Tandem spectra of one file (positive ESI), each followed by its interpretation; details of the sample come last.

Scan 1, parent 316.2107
- vs [over 70%]: 149.0584 [C9H9O2+ loss of C7H21NO3], 216.1212 [C10H18NO4+ loss of C6H12O]
- s [30 to 70%]: 105.0324 [C7H5O+], 159.0634, 176.0898, 316.2126 [C16H30NO5+ (precursor)]
- m [10 to 30%]: 115.0378 [C5H7O3+]
- w [up to 10%]: 84.0796 [C5H10N+], 99.0417, 102.0911 [C5H12NO+], 106.0355, 150.0622, 177.0971, 217.1272, 218.1321
What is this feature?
[M+H]+ of C16H29NO5; a weak lead is COC(=O)CCC(=O)OCCN1C(C)(C)CC(O)CC1(C)C or something close to it. (p = 0.52). Retention 100 s.
Structure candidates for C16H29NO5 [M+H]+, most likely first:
- COC(=O)CCC(=O)OCCN1C(C)(C)CC(O)CC1(C)C (0.41)
- C=C(CC(=O)OC)OOCCN1C(C)(C)CC(O)CC1(C)C (0.07)
- COC(=O)CCC(=O)OCCN1C(C)(C)CCC(O)C1(C)C (0.05)
- something else (0.47)

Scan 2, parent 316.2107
- vs [over 70%]: 102.0902 [C5H12NO+]
- s [30 to 70%]: 105.0323 [C7H5O+], 123.1160 [C9H15+ loss of C7H15NO5], 149.0581 [C9H9O2+ loss of C7H21NO3]
- m [10 to 30%]: 84.0786
- w [up to 10%]: 81.0692 [C6H9+], 106.0339, 115.0364, 124.1203, 128.1057 [C7H14NO+ loss of C9H16O4], 150.0619, 181.0504, 225.0428, 316.2117 [C16H30NO5+ (precursor)]
What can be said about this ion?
Likely formula C16H29NO5 ([M+H]+, ion C16H30NO5+). Likely class: Fatty Acyls. (p = 0.89). Retention 150 s.
Structure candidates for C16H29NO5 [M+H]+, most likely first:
- COC(=O)CCC(=O)OCCN1C(C)(C)CC(O)CC1(C)C (0.21)
- COC(=O)CCC(=O)OC1CC(C)(C)N(CCO)C(C)(C)C1 (in silico) (0.06)
- something else (0.73)

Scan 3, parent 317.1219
- vs [over 70%]: 149.0579
- s [30 to 70%]: 105.0323 [C7H5O+], 182.0569, 194.0567
- m [10 to 30%]: 167.0685, 178.0608, 179.0344, 192.0755, 197.0794 [C10H13O4+ loss of C4H8O4], 209.0776, 263.0916 [C14H15O5+ loss of 3 H2O]
- w [up to 10%]: 139.0736, 150.0627, 152.0408, 154.0619, 163.0361, 166.0617, 170.0546, 177.0550, 181.0829, 184.0682, 195.0597, 203.0660, 205.0480 [C11H9O4+ loss of C3H12O4], 219.1042 [C13H15O3+ loss of CH6O5], 227.0837, 235.0932, 251.0915 [C13H15O5+ loss of CH6O3]
Annotation?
Likely formula C14H20O8 ([M+H]+, ion C14H21O8+). This scan alone may not settle the call. (p = 0.78). Retention 157 s.

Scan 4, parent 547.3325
- vs [over 70%]: 89.0582 [C4H9O2+], 133.0841
- s [30 to 70%]: 177.1110 [C8H17O4+]
- m [10 to 30%]: 134.0870, 337.1021 [C9H21O13+], 545.2001
- w [up to 10%]: 87.0426 [C4H7O2+], 90.0621, 178.1153, 181.0496 [C9H9O4+], 273.0190, 297.0616, 308.1530, 338.1103
What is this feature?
Composition C24H51O13+; not identified further. Likely class: Organooxygen compounds. (p = 1.00). Retention 199 s.

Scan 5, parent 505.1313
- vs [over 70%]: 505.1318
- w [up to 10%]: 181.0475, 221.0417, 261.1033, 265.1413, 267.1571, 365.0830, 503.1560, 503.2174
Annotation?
Best ion formula, uncertain: C22H26NaO12+. Retention 200 s.

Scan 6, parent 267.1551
- vs [over 70%]: 267.1555 [C13H24NaO4+ (precursor)]
- m [10 to 30%]: 249.1449 [C13H22NaO3+ loss of H2O]
- w [up to 10%]: 111.0793, 119.0796, 137.0796 [C5H13O4+ loss of C8H11Na], 250.1493, 265.1398
What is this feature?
[M+Na]+ of C13H24O4; a weak lead is Brassylic acid, O=C(O)CCCCCCCCCCCC(=O)O or something close to it. (p = 0.54). Retention 204 s.
Structure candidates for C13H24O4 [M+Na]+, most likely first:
- Brassylic acid, O=C(O)CCCCCCCCCCCC(=O)O (0.40)
- 7-Megastigmene-3,5,6,9-tetraol, CC(O)C=CC1(O)C(C)(C)CC(O)CC1(C)O (0.03)
- something else (0.57)

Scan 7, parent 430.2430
- vs [over 70%]: 216.1218 [C10H18NO4+]
- s [30 to 70%]: 159.0634
- m [10 to 30%]: 115.0377 [C5H7O3+ (piece *C(=O)CCC(=O)OC)], 123.1151 [C9H15+], 217.1255
- w [up to 10%]: 81.0682, 84.0793, 99.0427 [C5H7O2+], 102.0894, 160.0689, 176.0896, 242.1392 [C12H20NO4+ loss of C9H16O4], 430.2420 [C21H36NO8+ (precursor)]
What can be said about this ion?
Likely COC(=O)CCC(=O)OCCN1C(C)(C)CC(OC(=O)CCC(=O)OC)CC1(C)C (C21H35NO8, [M+H]+). (p = 0.78). Retention 208 s.
Structure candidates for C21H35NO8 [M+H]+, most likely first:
- COC(=O)CCC(=O)OCCN1C(C)(C)CC(OC(=O)CCC(=O)OC)CC1(C)C (0.78)
- something else (0.22)

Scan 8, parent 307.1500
- vs [over 70%]: 307.1497 [C15H24NaO5+ (precursor)]
- m [10 to 30%]: 289.1381 [C15H22NaO4+ loss of H2O]
- w [up to 10%]: 167.0382, 185.0455 [C8H9O5+ loss of C7H15Na], 197.0086, 249.1076 [C12H18NaO4+ loss of C3H6O]
Best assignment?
Best ion formula, uncertain: C15H24NaO5+. This scan alone may not settle the call. (p = 0.85). Retention 213 s.

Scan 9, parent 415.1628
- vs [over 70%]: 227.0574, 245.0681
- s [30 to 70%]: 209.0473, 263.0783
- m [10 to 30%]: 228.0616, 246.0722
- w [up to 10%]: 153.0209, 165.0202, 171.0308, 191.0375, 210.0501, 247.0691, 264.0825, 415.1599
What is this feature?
Ranked ion formulas (unconfirmed): C20H23N4O6+ 0.17. Retention 215 s.

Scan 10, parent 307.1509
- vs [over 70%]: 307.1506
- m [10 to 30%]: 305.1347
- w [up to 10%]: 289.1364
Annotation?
Best ion formula, uncertain: C15H24NaO5+. This scan alone may not settle the call. Retention 218 s.

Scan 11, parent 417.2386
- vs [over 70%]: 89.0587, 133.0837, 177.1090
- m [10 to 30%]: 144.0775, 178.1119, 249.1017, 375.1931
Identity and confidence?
Probably not a sample metabolite as such: magnesium adduct ion, MgC13H37N4O9+. (p = 0.59). Retention 219 s.

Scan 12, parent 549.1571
- vs [over 70%]: 549.1557 [C24H30NaO13+ (precursor)]
- m [10 to 30%]: 337.1024 [C18H18NaO5+]
- w [up to 10%]: 233.0744, 283.1494, 338.1041
Annotation?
[M+Na]+ of C24H30O13; a weak lead is COc1cc(C(=O)OCC2OC(Oc3cc(OC)c(OC)c(OC)c3)C(O)C(O)C2O)cc(OC)c1O or something close to it. Another ion of the same compound would help confirm this. (p = 0.52). Retention 223 s.

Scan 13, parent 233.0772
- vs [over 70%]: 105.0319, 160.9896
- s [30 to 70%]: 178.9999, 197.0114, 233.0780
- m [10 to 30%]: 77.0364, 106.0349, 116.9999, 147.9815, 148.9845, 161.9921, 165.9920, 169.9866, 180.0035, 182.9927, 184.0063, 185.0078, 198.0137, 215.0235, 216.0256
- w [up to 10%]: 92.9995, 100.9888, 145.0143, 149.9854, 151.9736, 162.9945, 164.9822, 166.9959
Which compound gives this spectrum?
[M+Na]+ of C11H14O4; best candidate, uncertain: 2-(2-Hydroxyethoxy)ethyl benzoate, O=C(OCCOCCO)c1ccccc1. Much of the strong signal is not assigned to this ion. Retention 225 s.

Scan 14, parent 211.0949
- vs [over 70%]: 105.0320 [C7H5O+ benzoyl]
- s [30 to 70%]: 149.0579
- m [10 to 30%]: 77.0372 [C6H5+ phenyl]
- w [up to 10%]: 106.0356, 150.0608
What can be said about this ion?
Likely 2-(2-Hydroxyethoxy)ethyl benzoate, O=C(OCCOCCO)c1ccccc1 (C11H14O4, [M+H]+). (p = 0.75). Retention 227 s.
Structure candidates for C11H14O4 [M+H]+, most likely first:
- 2-(2-Hydroxyethoxy)ethyl benzoate, O=C(OCCOCCO)c1ccccc1 (0.75)
- something else (0.25)

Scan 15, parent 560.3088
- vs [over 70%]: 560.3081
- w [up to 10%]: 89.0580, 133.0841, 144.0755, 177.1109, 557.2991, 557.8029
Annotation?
Best ion formula, uncertain: C27H46NO11+. This scan alone may not settle the call. Retention 231 s.

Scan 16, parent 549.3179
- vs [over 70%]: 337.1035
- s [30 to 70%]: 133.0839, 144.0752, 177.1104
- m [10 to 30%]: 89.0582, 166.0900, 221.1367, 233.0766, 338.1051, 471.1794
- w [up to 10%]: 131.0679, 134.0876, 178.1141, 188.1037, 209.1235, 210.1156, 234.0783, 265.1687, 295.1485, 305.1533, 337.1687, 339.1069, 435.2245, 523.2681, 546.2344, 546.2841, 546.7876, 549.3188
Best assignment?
Small ions: 144.0752 C5H10N3O2+, 89.0582 C4H9O2+. Often a marker: 89.0582 (polyethylene glycol unit); isomers are possible. Retention 232 s.

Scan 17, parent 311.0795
- vs [over 70%]: 156.0749
- s [30 to 70%]: 108.0428, 156.0097
- m [10 to 30%]: 92.0480 [C6H6N+], 245.1016 [C12H13N4O2+ loss of H2O2S], 311.0792 [C12H15N4O4S+ (precursor)]
- w [up to 10%]: 109.0456, 127.0492, 141.0513, 154.0597 [C6H8N3O2+ loss of C6H7NO2S], 155.0665, 157.0119, 157.0471, 157.0781, 173.0566 [C6H9N2O4+ loss of C6H6N2S], 218.0213, 230.0779
Identity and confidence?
Composition C12H15N4O4S+; not identified further. Likely class: Benzene and substituted derivatives. This scan alone may not settle the call. (p = 0.98). Retention 233 s.

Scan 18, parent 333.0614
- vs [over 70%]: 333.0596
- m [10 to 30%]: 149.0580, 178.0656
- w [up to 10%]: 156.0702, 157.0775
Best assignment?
Composition C12H14N4NaO4S+; not identified further. Another ion of the same compound would help confirm this. Retention 233 s.

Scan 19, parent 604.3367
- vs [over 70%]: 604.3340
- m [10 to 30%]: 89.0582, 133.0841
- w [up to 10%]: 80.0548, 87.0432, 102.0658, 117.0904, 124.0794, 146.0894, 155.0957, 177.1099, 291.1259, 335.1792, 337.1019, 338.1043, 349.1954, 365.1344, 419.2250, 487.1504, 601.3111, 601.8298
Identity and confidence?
Small ions: 89.0582 C4H9O2+, 87.0432 C4H7O2+. Often a marker: 89.0582 (polyethylene glycol unit); isomers are possible. Retention 237 s.

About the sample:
Sample origin: Homo sapiens
Instrument: maXis
Sample: material: rectal swab; clinical group: pregnant; method: C18 RP-UHPLC, positive, Bruker maXis Impact; treatment: after probiotic supplement
Project: Seed - Probiotic Supplement During Pregnancy
Tags: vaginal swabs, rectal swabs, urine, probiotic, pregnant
